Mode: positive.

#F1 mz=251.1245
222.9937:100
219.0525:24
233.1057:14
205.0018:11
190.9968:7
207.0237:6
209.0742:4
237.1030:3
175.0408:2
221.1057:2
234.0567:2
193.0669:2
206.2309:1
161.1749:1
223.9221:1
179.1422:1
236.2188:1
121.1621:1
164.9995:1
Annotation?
Tentative composition C12H20NaO4+. This ion alone may not settle the call. Much of the strong signal is not assigned to this ion. Retention time: 9.2 min.

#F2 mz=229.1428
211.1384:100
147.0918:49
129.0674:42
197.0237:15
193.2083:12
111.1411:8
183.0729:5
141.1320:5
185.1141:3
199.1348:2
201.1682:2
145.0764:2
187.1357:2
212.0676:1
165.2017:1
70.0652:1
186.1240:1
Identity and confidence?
Composition C12H21O4+; not identified further. A better scan would help confirm this. Much of the strong signal is not assigned to this ion. Retention time: 9.2 min.

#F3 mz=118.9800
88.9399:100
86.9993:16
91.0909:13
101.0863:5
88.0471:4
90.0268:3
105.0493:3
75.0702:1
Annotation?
Likely inorganic or metal-containing ion. A better scan would help confirm this. Retention time: 9.2 min.

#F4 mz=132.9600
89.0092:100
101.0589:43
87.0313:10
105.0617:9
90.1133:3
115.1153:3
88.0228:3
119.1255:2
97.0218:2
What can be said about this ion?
Likely inorganic or metal-containing ion. A better scan would help confirm this. Retention time: 9.5 min.

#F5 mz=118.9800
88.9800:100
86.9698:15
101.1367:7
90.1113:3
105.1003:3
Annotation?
Likely inorganic or metal-containing ion. Retention time: 9.7 min.

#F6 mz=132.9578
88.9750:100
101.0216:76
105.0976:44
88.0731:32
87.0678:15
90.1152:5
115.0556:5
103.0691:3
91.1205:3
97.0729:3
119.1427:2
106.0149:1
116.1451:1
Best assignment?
Likely inorganic or metal-containing ion. A better scan would help confirm this. Retention time: 9.9 min.

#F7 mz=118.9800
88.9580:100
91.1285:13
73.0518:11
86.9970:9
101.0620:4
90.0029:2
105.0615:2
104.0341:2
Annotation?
Likely inorganic or metal-containing ion. A better scan would help confirm this. Retention time: 10.1 min.

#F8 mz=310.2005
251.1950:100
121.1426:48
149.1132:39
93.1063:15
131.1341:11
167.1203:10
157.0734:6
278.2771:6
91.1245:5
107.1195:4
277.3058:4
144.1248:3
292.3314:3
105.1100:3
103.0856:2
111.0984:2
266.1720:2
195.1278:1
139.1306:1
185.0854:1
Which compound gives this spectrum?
Composition C15H29NNaO4+; not identified further. This ion alone may not settle the call. Much of the strong signal is not assigned to this ion. Retention time: 10.3 min.

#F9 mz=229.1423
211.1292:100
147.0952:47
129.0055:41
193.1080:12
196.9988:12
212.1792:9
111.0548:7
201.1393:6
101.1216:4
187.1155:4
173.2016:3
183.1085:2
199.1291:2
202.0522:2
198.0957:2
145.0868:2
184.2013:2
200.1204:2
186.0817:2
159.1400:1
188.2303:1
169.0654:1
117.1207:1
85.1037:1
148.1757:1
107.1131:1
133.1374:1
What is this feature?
Tentative composition C12H21O4+. A better scan would help confirm this. Much of the strong signal is not assigned to this ion. Retention time: 10.5 min.

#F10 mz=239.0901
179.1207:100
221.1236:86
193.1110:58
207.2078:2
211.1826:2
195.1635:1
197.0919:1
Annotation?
Composition C12H15O5+; not identified further. A better scan would help confirm this. Much of the strong signal is not assigned to this ion. Retention time: 10.5 min.

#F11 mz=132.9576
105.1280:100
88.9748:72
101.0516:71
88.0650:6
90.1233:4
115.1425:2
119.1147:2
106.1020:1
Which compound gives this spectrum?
Likely inorganic or metal-containing ion. A better scan would help confirm this. Retention time: 10.8 min.

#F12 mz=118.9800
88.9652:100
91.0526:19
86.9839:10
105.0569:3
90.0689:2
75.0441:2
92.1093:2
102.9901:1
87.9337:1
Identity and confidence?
Likely inorganic or metal-containing ion. A better scan would help confirm this. Retention time: 10.8 min.

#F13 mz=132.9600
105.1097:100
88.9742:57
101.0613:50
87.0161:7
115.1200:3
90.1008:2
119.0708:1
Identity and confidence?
Likely inorganic or metal-containing ion. A better scan would help confirm this. Retention time: 10.9 min.

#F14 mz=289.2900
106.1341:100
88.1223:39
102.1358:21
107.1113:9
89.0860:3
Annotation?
Tentative composition C17H38NO2+. What was isolated is the M+1 isotope of that ion. Retention time: 11.1 min.

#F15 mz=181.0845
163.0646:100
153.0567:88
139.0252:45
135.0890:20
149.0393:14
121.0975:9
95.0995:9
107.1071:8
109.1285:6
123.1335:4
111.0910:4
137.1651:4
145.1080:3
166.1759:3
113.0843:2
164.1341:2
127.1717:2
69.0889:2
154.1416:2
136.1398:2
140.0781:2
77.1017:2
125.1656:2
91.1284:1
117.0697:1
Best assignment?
Tentative composition C10H13O3+. A better scan would help confirm this. Much of the strong signal is not assigned to this ion. Retention time: 11.1 min.

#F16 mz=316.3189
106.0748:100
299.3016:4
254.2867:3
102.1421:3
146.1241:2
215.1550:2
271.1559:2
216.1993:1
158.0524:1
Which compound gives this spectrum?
Tentative composition C19H42NO2+. A better scan would help confirm this. Much of the strong signal is not assigned to this ion. Retention time: 11.2 min.

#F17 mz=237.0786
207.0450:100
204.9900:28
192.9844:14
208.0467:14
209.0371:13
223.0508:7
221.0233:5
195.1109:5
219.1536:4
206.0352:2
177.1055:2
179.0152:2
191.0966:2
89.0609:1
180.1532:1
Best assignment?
Likely siloxane background ion. A better scan would help confirm this. Retention time: 11.4 min.

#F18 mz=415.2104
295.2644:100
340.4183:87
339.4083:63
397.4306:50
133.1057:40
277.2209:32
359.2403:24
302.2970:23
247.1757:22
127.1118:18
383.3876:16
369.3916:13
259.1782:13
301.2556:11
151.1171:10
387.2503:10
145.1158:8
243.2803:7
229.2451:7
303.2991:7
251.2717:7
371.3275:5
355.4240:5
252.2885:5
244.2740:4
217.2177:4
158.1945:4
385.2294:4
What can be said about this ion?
Tentative composition C24H31O6+. A better scan would help confirm this. Much of the strong signal is not assigned to this ion. Retention time: 11.7 min.

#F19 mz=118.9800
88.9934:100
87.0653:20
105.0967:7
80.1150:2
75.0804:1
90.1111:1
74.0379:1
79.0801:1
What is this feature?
Likely inorganic or metal-containing ion. A better scan would help confirm this. Retention time: 11.7 min.

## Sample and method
Organism or sample type: Homo sapiens
Mass spectrometer: LTQ Orbitrap Velos (Thermo Scientific)
Material: maternal plasma
Title: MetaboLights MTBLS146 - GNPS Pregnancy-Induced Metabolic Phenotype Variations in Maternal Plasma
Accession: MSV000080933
